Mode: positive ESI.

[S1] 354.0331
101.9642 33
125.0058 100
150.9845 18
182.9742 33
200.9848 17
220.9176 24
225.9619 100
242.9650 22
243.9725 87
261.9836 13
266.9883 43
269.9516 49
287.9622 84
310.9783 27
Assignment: Reads as inorganic or metal-containing ion. Estimated probability 0.80. RT 239 s.

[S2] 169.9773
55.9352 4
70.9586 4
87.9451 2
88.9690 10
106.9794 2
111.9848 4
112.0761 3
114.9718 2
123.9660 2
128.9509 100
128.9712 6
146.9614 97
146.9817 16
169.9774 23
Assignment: Reads as inorganic or metal-containing ion. Estimated probability 0.80. RT 240 s.

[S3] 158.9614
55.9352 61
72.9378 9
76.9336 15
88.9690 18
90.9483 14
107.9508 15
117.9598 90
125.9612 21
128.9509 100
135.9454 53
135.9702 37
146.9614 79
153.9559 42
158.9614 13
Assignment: Reads as inorganic or metal-containing ion. Estimated probability 0.80. RT 240 s.

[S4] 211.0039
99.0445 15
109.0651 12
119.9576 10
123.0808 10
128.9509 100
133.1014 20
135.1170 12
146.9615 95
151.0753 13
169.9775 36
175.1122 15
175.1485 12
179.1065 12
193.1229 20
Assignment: Reads as iron adduct ion (FeC6H9N3O2+). Estimated probability 0.72. RT 240 s.

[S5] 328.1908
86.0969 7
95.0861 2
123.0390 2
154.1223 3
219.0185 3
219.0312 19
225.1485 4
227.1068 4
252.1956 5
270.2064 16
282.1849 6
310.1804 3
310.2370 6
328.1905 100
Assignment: Tentative composition C20H26NO3+. RT 242 s.

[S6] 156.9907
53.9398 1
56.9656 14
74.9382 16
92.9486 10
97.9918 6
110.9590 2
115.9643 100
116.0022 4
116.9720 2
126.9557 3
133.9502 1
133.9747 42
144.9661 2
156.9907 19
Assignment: Reads as inorganic or metal-containing ion. Estimated probability 0.80. RT 243 s.

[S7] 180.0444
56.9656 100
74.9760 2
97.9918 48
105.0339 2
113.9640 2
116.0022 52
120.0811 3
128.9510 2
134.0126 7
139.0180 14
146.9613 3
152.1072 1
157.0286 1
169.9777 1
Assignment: Reads as calcium adduct ion (CaC6H10N3O+). Estimated probability 0.94. RT 244 s.

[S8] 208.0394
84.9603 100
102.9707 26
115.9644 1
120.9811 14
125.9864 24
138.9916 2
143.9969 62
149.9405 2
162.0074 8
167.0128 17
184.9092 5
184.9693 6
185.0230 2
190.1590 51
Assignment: Reads as calcium adduct ion (CaC7H10N3O2+). Estimated probability 0.80. RT 245 s.

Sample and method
Organism listed for the study: Synechococcus and Environmental
Mass spectrometer: Q-Exactive HF
Preparation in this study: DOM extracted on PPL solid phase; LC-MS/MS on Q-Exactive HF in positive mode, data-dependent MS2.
Method: Q-Exactive HF, positive mode, MS2
Dataset: InterLab DOM Comparison Lab 8 - Raw and mzML files
